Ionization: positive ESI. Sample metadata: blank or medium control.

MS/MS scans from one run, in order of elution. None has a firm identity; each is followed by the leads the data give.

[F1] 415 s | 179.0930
95.060 = 23 <C5H7N2+>; 97.076 = 9 <C5H9N2+>; 105.034 = 4; 110.071 = 10 <C5H8N3+>; 111.092 = 4 <C6H11N2+>; 111.968 = 4; 116.972 = 15; 120.056 = 4 <C6H6N3+>; 123.081 = 12; 136.087 = 7 <C7H10N3+>; 137.083 = 100 <C6H9N4+>; 138.086 = 7; 138.103 = 10; 139.098 = 10; 139.988 = 7; 161.082 = 8 <C8H9N4+>; 179.093 = 16 <C8H11N4O+ precursor>
Likely formula C8H10N4O ([M+H]+, ion C8H11N4O+).

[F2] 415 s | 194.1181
58.066 = 16 <C3H8N+>; 89.060 = 38; 91.888 = 10; 91.890 = 7; 111.092 = 13; 112.087 = 13; 124.087 = 35; 135.044 = 40 <C8H7O2+>; 136.087 = 13 <C9H12O+•>; 137.097 = 8 <C9H13O+>; 138.103 = 6; 149.083 = 11 <C9H11NO+•>; 151.098 = 11 <C9H13NO+•>; 152.082 = 11; 152.119 = 7; 153.114 = 23; 154.123 = 14; 194.118 = 100 <C11H16NO2+ precursor>
Likely formula C11H15NO2 ([M+H]+, ion C11H16NO2+). This scan alone may not settle the call.

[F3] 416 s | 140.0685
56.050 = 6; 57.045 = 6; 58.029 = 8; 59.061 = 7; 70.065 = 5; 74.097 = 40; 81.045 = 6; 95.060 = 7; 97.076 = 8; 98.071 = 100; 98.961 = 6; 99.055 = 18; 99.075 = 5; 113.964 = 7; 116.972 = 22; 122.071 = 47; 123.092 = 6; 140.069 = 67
By mass alone: 99.055 C4H7N2O+, 98.071 C4H8N3+, 95.060 C5H7N2+, 81.045 C4H5N2+, 59.061 C2H7N2+, 58.029 C2H4NO+, 56.050 C3H6N+.

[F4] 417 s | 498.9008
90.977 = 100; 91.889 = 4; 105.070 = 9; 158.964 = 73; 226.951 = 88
Likely salt cluster ion: C7H3O10F6Na6+.

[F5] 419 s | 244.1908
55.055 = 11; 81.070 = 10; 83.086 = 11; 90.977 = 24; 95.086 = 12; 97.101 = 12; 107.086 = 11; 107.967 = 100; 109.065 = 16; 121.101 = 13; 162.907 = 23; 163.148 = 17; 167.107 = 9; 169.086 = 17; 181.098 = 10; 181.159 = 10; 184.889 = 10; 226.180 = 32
Likely formula C13H25NO3 ([M+H]+, ion C13H26NO3+).

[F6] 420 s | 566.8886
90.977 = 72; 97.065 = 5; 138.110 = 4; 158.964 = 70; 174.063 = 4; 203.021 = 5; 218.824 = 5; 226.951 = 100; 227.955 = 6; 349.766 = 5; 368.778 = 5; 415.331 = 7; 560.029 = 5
Reads as inorganic or metal-containing ion.

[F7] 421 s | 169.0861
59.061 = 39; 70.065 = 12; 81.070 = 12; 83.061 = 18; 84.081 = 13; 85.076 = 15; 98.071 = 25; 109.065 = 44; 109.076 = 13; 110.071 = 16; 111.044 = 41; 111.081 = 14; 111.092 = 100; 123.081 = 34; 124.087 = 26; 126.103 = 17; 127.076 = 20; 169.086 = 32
Neutral losses: C2H2O to 127.076, CH2O2 to 123.081, C2H4O2 to 109.065. By mass alone: 127.076 C7H11O2+, 124.087 C6H10N3+, 123.081 C8H11O+, 111.092 C6H11N2+, 111.081 C7H11O+, 111.044 C6H7O2+, 109.076 C6H9N2+, 109.065 C7H9O+, 98.071 C4H8N3+, 81.070 C6H9+, 59.061 C2H7N2+.

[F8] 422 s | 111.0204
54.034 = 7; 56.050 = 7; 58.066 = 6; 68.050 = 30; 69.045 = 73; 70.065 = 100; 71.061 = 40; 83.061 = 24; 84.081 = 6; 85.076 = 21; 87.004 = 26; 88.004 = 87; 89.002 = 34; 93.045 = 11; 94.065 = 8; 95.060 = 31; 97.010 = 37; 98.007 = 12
Unassigned.

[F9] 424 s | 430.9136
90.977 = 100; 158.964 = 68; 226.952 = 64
Likely salt cluster ion: C6H6O12Na7+.

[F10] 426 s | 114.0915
54.034 = 2 <C3H4N+>; 56.050 = 5 <C3H6N+>; 58.066 = 1 <C3H8N+>; 59.037 = 1; 59.061 = 1; 69.070 = 4 <C5H9+>; 70.065 = 7 <C4H8N+>; 71.061 = 1; 72.081 = 5 <C4H10N+>; 73.076 = 11; 79.054 = 6 <C6H7+>; 83.060 = 14; 84.064 = 1; 95.060 = 2; 96.081 = 9 <C6H10N+>; 97.065 = 2 <C6H9O+>; 97.076 = 5; 114.092 = 100 <C6H12NO+ precursor>
Likely formula C6H11NO ([M+H]+, ion C6H12NO+).

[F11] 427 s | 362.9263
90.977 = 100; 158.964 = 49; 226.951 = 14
Likely salt cluster ion: C5H5O10Na6+.

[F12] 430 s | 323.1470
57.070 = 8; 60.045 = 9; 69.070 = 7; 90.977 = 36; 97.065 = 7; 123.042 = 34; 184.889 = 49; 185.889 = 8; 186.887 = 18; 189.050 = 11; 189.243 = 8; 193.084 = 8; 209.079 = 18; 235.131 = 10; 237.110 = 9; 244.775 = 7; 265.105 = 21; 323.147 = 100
Best ion formula, uncertain: C15H24NaO6+.

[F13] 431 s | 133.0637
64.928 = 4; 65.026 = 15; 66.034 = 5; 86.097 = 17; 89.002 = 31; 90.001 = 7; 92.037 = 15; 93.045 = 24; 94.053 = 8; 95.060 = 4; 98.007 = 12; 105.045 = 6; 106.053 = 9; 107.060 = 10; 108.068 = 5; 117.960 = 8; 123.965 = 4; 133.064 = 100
Neutral losses: HCN to 106.053. By mass alone: 105.045 C6H5N2+, 93.045 C5H5N2+, 86.097 C5H12N+, 66.034 C4H4N+. Commonly read as 86.097 (leucine or isoleucine immonium), though other structures fit.

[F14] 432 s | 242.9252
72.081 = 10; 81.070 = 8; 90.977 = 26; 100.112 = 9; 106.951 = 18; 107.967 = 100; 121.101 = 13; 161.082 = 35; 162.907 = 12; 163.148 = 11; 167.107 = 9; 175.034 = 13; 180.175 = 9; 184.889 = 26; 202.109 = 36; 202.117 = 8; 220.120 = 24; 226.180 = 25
Unknown.

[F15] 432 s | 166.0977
56.050 = 4 <C3H6N+>; 59.061 = 11 <C2H7N2+>; 83.061 = 17 <C4H7N2+>; 85.076 = 5 <C4H9N2+>; 107.060 = 11 <C6H7N2+>; 109.076 = 11 <C6H9N2+>; 111.092 = 5 <C6H11N2+>; 120.081 = 8; 122.071 = 9 <C6H8N3+>; 123.079 = 5; 124.087 = 95 <C6H10N3+>; 125.082 = 100; 148.087 = 16 <C8H10N3+>; 150.103 = 13; 166.098 = 37 <C8H12N3O+ precursor>
Likely formula C8H11N3O ([M+H]+, ion C8H12N3O+).
Ranked candidates for C8H11N3O [M+H]+: N-(2,5-dimethylpyrimidin-4-yl)acetamide, CC(=O)Nc1nc(C)ncc1C (in silico) 9% | CC(=O)Nc1cnc(C)nc1C (in silico) 4% | CC(=O)Nc1nc(C)cnc1C (in silico) 4% | none of these 83%

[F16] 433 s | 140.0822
56.050 = 6 <C3H6N+>; 58.029 = 10 <C2H4NO+>; 59.061 = 8 <C2H7N2+>; 70.065 = 6 <C4H8N+>; 71.061 = 6 <C3H7N2+>; 74.097 = 14; 81.045 = 5 <C4H5N2+>; 95.060 = 16 <C5H7N2+>; 97.076 = 8 <C5H9N2+>; 98.071 = 100 <C4H8N3+>; 99.055 = 17 <C4H7N2O+>; 99.092 = 6; 100.051 = 6 <C3H6N3O+>; 100.087 = 5; 116.972 = 11; 122.071 = 48 <C6H8N3+>; 123.092 = 5; 140.082 = 38 <C6H10N3O+ precursor>
Likely formula C6H9N3O ([M+H]+, ion C6H10N3O+).

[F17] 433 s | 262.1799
58.066 = 31 <C3H8N+>; 62.982 = 7; 63.011 = 6 <C4HN+•>; 66.990 = 5; 70.065 = 6 <C4H8N+>; 82.945 = 7; 91.888 = 12; 95.036 = 7 <C5H5NO+•>; 98.121 = 7; 124.087 = 8; 262.180 = 100 <C16H24NO2+ precursor>
Best ion formula, uncertain: C16H24NO2+.
Ranked candidates for C16H25NO3 [M+H-H2O]+: Axomadol, COc1cccc(C2(O)CC(O)CCC2CN(C)C)c1 27% | none of these 73%

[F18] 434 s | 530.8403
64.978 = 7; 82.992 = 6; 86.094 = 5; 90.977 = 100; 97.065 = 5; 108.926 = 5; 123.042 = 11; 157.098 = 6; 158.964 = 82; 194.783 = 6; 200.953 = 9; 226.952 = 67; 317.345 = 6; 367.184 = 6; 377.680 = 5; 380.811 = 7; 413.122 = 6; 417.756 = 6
Likely salt cluster ion: C5H9O12Cl2Na7K+.

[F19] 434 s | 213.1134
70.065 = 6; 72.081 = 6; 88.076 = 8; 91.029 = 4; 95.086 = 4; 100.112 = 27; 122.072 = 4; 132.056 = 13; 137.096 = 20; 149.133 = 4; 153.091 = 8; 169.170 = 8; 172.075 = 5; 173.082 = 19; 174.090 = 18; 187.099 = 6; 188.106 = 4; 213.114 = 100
By mass alone: 173.082 C9H9N4+, 137.096 C9H13O+, 132.056 C7H6N3+, 100.112 C6H14N+, 95.086 C7H11+, 91.029 C5H3N2+, 72.081 C4H10N+.

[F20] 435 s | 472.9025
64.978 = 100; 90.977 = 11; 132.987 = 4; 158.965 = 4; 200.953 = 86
Reads as inorganic or metal-containing ion. This scan alone may not settle the call.

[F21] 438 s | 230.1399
121.101 = 4 <C9H13+>; 124.087 = 3 <C6H10N3+>; 147.067 = 7 <C7H7N4+>; 148.087 = 14 <C8H10N3+>; 149.082 = 4 <C7H9N4+>; 162.998 = 5; 172.087 = 5 <C10H10N3+>; 177.157 = 3; 184.889 = 16; 187.098 = 7 <C10H11N4+>; 188.094 = 5 <C9H10N5+>; 188.106 = 11 <C10H12N4+•>; 189.113 = 9 <C10H13N4+>; 190.098 = 3; 190.109 = 3; 195.138 = 4; 213.113 = 4 <C12H13N4+>; 230.140 = 100 <C12H16N5+ precursor>
Best ion formula, uncertain: C12H16N5+. This scan alone may not settle the call.

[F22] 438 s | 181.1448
59.061 = 34 <C2H7N2+>; 70.065 = 45 <C4H8N+>; 97.076 = 45 <C5H9N2+>; 110.071 = 26 <C5H8N3+>; 111.092 = 32 <C6H11N2+>; 112.087 = 35 <C5H10N3+>; 113.964 = 70; 116.972 = 45; 123.081 = 100; 123.092 = 29 <C7H11N2+>; 124.087 = 29 <C6H10N3+>; 136.087 = 41 <C7H10N3+>; 138.103 = 45 <C7H12N3+>; 139.098 = 60 <C6H11N4+>; 139.988 = 46; 140.082 = 26; 164.119 = 27 <C9H14N3+>; 181.145 = 48 <C9H17N4+ precursor>
The ion is C9H17N4+. This scan alone may not settle the call.

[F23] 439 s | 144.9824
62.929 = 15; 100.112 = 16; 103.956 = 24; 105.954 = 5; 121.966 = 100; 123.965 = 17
Reads as inorganic or metal-containing ion.

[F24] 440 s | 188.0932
66.034 = 18 <C4H4N+>; 67.029 = 17 <C3H3N2+>; 80.050 = 10 <C5H6N+>; 106.053 = 19 <C6H6N2+•>; 106.905 = 16; 107.060 = 79 <C6H7N2+>; 108.056 = 9 <C5H6N3+>; 122.071 = 9 <C6H8N3+>; 124.087 = 10; 146.072 = 10 <C8H8N3+>; 147.067 = 36 <C7H7N4+>; 147.079 = 22 <C8H9N3+•>; 147.931 = 13; 148.075 = 13 <C7H8N4+•>; 148.087 = 100 <C8H10N3+>; 149.082 = 45 <C7H9N4+>; 161.082 = 9 <C8H9N4+>; 188.093 = 29 <C9H10N5+ precursor>
Best ion formula, uncertain: C9H10N5+. This spectrum alone may not be enough to confirm it.

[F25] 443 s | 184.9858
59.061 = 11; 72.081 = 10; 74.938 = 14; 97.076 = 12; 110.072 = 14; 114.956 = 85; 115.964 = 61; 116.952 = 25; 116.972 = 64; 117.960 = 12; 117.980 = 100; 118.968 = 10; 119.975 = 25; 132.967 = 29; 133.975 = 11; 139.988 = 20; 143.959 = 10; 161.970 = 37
Reads as inorganic or metal-containing ion. This scan alone may not settle the call.
